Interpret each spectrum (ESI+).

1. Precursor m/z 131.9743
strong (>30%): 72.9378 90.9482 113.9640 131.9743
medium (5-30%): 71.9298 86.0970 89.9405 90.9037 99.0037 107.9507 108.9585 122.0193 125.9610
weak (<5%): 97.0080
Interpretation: Likely inorganic or metal-containing ion. Eluted at 55 s.

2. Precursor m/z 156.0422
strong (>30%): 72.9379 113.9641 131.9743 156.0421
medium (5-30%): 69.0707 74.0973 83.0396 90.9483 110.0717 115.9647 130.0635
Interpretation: No confident match or formula. Eluted at 64 s.

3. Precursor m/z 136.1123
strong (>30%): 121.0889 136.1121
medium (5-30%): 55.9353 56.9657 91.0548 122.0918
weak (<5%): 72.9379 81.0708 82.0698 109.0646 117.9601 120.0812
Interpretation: Ion formula probably C9H14N+. This spectrum alone may not be enough to confirm it. Eluted at 64 s.
Assigned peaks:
91.0548 = C7H7+ (C2H7N lost)
121.0889 = C8H11N+•
136.1121 = C9H14N+ (precursor)

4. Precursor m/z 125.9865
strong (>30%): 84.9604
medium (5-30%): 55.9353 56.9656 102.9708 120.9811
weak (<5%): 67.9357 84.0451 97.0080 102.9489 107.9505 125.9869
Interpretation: Probably not a sample metabolite as such: calcium adduct ion, CaC3H4NO2+. Eluted at 66 s.

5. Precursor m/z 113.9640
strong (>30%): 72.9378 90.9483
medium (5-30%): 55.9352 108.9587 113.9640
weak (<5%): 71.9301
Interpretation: Likely inorganic or metal-containing ion. Eluted at 69 s.

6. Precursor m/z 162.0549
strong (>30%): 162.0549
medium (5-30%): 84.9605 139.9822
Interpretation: Composition C9H8NO2+; not identified further. This scan alone may not settle the call. Eluted at 71 s.

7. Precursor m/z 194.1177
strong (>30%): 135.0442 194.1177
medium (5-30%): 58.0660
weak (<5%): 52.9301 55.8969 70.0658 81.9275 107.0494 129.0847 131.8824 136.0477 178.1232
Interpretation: [M]+ of C11H16NO2; best candidate, uncertain: (4-carboxyphenyl)methyl-trimethylazanium, C[N+](C)(C)Cc1ccc(C(=O)O)cc1. Eluted at 71 s.
Chance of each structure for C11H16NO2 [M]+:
(4-carboxyphenyl)methyl-trimethylazanium, C[N+](C)(C)Cc1ccc(C(=O)O)cc1: 0.56
(3-carboxyphenyl)methyl-trimethylazanium, C[N+](C)(C)Cc1cccc(C(=O)O)c1: 0.06
none of these: 0.38
Assigned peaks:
58.0660 = C3H8N+
70.0658 = C4H8N+
107.0494 = C7H7O+ (C4H9NO lost)
135.0442 = C8H7O2+ (C3H9N lost)
194.1177 = C11H16NO2+ (precursor)

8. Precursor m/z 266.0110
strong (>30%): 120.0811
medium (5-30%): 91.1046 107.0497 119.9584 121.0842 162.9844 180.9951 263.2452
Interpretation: Fragments with one fitting formula: 107.0497 C7H7O+. Eluted at 85 s.

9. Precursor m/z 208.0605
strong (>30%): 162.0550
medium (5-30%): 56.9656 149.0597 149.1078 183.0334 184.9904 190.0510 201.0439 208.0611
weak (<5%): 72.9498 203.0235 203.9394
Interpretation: C10H10NO4+; most likely C10H9NO4 as [M+H]+. No structure assigned. Eluted at 86 s.
Chance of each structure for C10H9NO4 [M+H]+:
JS-1, O=C(O)C1Cc2cc(O)c(O)cc2C=N1: 0.07
O=C1NC(C(=O)O)Cc2ccc(O)cc21: 0.06
2-(5,6-dihydroxy-1H-indol-3-yl)acetic acid, O=C(O)Cc1c[nH]c2cc(O)c(O)cc12: 0.03
none of these: 0.84
Assigned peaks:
149.0597 = C9H9O2+ (CHNO2 lost)
162.0550 = C9H8NO2+ (CH2O2 lost)
190.0510 = C10H8NO3+ (H2O lost)
208.0611 = C10H10NO4+ (precursor)

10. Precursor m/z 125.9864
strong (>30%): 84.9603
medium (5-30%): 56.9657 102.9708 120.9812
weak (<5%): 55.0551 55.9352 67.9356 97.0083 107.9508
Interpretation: Probably not a sample metabolite as such: calcium adduct ion, CaC3H4NO2+. Eluted at 97 s.

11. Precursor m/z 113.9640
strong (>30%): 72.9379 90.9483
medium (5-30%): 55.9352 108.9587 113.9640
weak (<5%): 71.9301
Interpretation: Likely inorganic or metal-containing ion. Eluted at 100 s.

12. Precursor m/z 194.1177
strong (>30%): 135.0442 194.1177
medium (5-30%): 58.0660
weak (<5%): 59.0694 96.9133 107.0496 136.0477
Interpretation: [M]+ of C11H16NO2; best candidate, uncertain: (4-carboxyphenyl)methyl-trimethylazanium, C[N+](C)(C)Cc1ccc(C(=O)O)cc1. Eluted at 101 s.
Chance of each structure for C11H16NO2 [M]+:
(4-carboxyphenyl)methyl-trimethylazanium, C[N+](C)(C)Cc1ccc(C(=O)O)cc1: 0.58
(3-carboxyphenyl)methyl-trimethylazanium, C[N+](C)(C)Cc1cccc(C(=O)O)c1: 0.06
none of these: 0.36
Assigned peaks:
58.0660 = C3H8N+
107.0496 = C7H7O+ (C4H9NO lost)
135.0442 = C8H7O2+ (C3H9N lost)
194.1177 = C11H16NO2+ (precursor)

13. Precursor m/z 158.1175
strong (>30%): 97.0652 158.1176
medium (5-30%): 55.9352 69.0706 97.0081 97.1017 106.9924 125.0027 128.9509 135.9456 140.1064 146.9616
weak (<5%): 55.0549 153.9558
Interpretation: C8H16NO2+; most likely C8H15NO2 as [M+H]+. No structure assigned. Eluted at 117 s.

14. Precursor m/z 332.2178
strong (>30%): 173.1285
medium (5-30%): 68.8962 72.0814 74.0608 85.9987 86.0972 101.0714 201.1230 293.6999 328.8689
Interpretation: C15H30N3O5+; most likely C15H29N3O5 as [M+H]+. No structure assigned. Eluted at 123 s.
Chance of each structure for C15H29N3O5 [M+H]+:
Thr-Val-Leu, CC(C)CC(NC(=O)C(NC(=O)C(N)C(C)O)C(C)C)C(=O)O: 0.21
Thr-Val-Ile, CCC(C)C(NC(=O)C(NC(=O)C(N)C(C)O)C(C)C)C(=O)O: 0.09
none of these: 0.70
Assigned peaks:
72.0814 = C4H10N+
74.0608 = C3H8NO+
86.0972 = C5H12N+
101.0714 = C4H9N2O+
173.1285 = C8H17N2O2+
201.1230 = C9H17N2O3+

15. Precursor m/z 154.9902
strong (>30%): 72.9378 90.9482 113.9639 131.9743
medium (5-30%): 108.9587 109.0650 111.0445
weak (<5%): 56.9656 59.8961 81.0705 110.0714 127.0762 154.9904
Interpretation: Likely inorganic or metal-containing ion. Eluted at 124 s.

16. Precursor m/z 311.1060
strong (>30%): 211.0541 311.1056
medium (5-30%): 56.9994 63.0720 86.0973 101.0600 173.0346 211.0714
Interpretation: Tentative formulas, best first: C14H19N2O4S+, score 0.52. The first would be C14H18N2O4S as [M+H]+. Assuming C14H19N2O4S+: peaks explained: 211.0714 C9H11N2O4+, 211.0541 C9H11N2O2S+, 173.0346 C9H5N2O2+, 101.0600 C5H9O2+, 86.0973 C5H12N+. Eluted at 126 s.

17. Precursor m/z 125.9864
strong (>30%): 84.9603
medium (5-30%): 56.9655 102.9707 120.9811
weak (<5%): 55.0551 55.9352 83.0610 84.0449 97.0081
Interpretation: Probably not a sample metabolite as such: calcium adduct ion, CaC3H4NO2+. Eluted at 127 s.

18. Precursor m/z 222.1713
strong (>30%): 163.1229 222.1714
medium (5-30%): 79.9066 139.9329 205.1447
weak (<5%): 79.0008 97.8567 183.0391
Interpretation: C11H20N5+; most likely C11H19N5 as [M+H]+. No structure assigned. Eluted at 128 s.
Assigned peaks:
163.1229 = C10H15N2+ (CH5N3 lost)
205.1447 = C11H17N4+ (NH3 lost)
222.1714 = C11H20N5+ (precursor)

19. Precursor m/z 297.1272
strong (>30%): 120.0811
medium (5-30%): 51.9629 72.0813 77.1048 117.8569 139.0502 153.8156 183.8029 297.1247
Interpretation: [M+H]+ of C14H20N2O3S; probably H-Phe-Met-OH, CSCCC(NC(=O)C(N)Cc1ccccc1)C(=O)O or a near isomer. Likely class: Carboxylic acids and derivatives. This scan alone may not settle the call. Eluted at 130 s.
Chance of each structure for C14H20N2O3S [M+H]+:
H-Phe-Met-OH, CSCCC(NC(=O)C(N)Cc1ccccc1)C(=O)O: 0.85
none of these: 0.15
Assigned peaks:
72.0813 = C4H10N+
120.0811 = C8H10N+
139.0502 = C6H7N2O2+
297.1247 = C14H21N2O3S+ (precursor)

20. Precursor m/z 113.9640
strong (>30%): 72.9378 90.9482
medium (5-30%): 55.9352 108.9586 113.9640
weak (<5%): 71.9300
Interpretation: Likely inorganic or metal-containing ion. Eluted at 130 s.

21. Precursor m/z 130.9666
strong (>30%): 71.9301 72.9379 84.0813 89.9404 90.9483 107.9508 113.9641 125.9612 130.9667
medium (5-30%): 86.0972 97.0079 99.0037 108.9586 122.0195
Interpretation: Probably not a sample metabolite as such: iron adduct ion, FeC2H5NO2+. Eluted at 131 s.

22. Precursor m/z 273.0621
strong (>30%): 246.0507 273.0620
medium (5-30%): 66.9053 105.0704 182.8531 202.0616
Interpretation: Ion formula probably C12H9N4O4+. This scan alone may not settle the call. Eluted at 134 s.
Chance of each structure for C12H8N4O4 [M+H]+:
10-methyl-2,4-dioxobenzo[g]pteridine-7-carboxylic acid, Cn1c2nc(=O)[nH]c(=O)c-2nc2cc(C(=O)O)ccc21: 0.07
8-methyl-2,4-dioxo-1H-benzo[g]pteridine-7-carboxylic acid, Cc1cc2nc3[nH]c(=O)[nH]c(=O)c3nc2cc1C(=O)O: 0.04
7-methyl-2,4-dioxo-1H-benzo[g]pteridine-8-carboxylic acid, Cc1cc2nc3c(=O)[nH]c(=O)[nH]c3nc2cc1C(=O)O: 0.03
none of these: 0.86
Assigned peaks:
202.0616 = C10H8N3O2+ (C2HNO2 lost)
246.0507 = C11H8N3O4+ (HCN lost)
273.0620 = C12H9N4O4+ (precursor)

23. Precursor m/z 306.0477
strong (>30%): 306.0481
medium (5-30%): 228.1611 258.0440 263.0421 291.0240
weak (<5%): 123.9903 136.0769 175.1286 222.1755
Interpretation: Tentative formulas, best first: C13H18Cl2NOS+, score 0.11. Losses from the precursor: HNCO to 263.0421, CH4S to 258.0440. Eluted at 135 s.

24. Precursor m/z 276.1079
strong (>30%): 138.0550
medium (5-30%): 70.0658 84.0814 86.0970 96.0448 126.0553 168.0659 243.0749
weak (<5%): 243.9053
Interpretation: Ion formula probably C11H18NO7+. Eluted at 136 s.
Chance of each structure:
CC(O)=NC1C2OCC(O2)C(O)C1OC(C)C(=O)O as [M+H]+: 0.17
N-Acetylmuramic Acid, CC(=O)NC1C(O)OC(CO)C(O)C1OC(C)C(=O)O as [M+H-H2O]+: 0.17
C=CC(=O)N(C(C)=O)C1C(O)OC(CO)C(O)C1O as [M+H]+: 0.16
none of these: 0.50
Assigned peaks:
70.0658 = C4H8N+
84.0814 = C5H10N+
86.0970 = C5H12N+
96.0448 = C5H6NO+
126.0553 = C6H8NO2+
138.0550 = C7H8NO2+
168.0659 = C8H10NO3+

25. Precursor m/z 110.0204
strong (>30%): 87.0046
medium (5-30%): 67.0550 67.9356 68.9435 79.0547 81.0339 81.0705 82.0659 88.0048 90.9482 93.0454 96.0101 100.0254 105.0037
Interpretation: Probably not a sample metabolite as such: magnesium adduct ion, MgC2H4N3O+. This scan alone may not settle the call. Eluted at 137 s.

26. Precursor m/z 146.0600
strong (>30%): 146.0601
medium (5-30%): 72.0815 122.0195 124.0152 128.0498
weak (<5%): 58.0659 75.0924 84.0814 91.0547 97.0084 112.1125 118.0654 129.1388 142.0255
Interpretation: Composition C9H8NO+; not identified further. Eluted at 138 s.

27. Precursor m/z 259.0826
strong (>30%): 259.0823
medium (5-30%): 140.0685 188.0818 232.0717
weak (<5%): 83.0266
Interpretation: C12H11N4O3+; most likely C12H10N4O3 as [M+H]+. No structure assigned. Likely class: Pteridines and derivatives. This scan alone may not settle the call. Eluted at 140 s.
Chance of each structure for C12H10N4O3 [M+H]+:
8-methoxy-7-methyl-1H-benzo[g]pteridine-2,4-dione, COc1cc2nc3[nH]c(=O)[nH]c(=O)c3nc2cc1C: 0.09
11-hydroxylumichrome, Cc1cc2nc3[nH]c(=O)[nH]c(=O)c3nc2cc1CO: 0.06
none of these: 0.85
Assigned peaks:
188.0818 = C10H10N3O+ (C2HNO2 lost)
232.0717 = C11H10N3O3+ (HCN lost)
259.0823 = C12H11N4O3+ (precursor)

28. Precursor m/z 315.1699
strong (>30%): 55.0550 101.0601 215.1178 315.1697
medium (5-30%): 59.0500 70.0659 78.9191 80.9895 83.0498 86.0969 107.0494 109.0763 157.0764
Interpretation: Ion formula probably C18H23N2O3+. Eluted at 143 s.
Assigned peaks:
55.0550 = C4H7+
59.0500 = C3H7O+
70.0659 = C4H8N+
83.0498 = C5H7O+
86.0969 = C5H12N+
101.0601 = C5H9O2+
107.0494 = C7H7O+
109.0763 = C6H9N2+
157.0764 = C10H9N2+
215.1178 = C13H15N2O+
315.1697 = C18H23N2O3+ (precursor)

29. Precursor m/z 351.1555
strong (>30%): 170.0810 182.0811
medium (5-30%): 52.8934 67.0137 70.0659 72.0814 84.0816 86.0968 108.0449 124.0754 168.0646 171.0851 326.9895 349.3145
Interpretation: Tentative formulas, best first: C17H23N2O6+, score 0.22. Fragments with one fitting formula: 108.0449 C6H6NO+, 86.0968 C5H12N+, 72.0814 C4H10N+, 70.0659 C4H8N+. Eluted at 144 s.

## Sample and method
Species: Rattus norvegicus
MS platform: Q Exactive
Method: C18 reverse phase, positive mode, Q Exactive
Latitude and longitude as deposited: 42.06 N, 87.67 W
Treatment: control diet
Material: feces
Strain: Sprague Dawley
Extract: methanol-water methanol-water (1:1)
Time: time point 3
Sleep: ad libitum
Project: ONR Primary - Stool and Plasma
Tags: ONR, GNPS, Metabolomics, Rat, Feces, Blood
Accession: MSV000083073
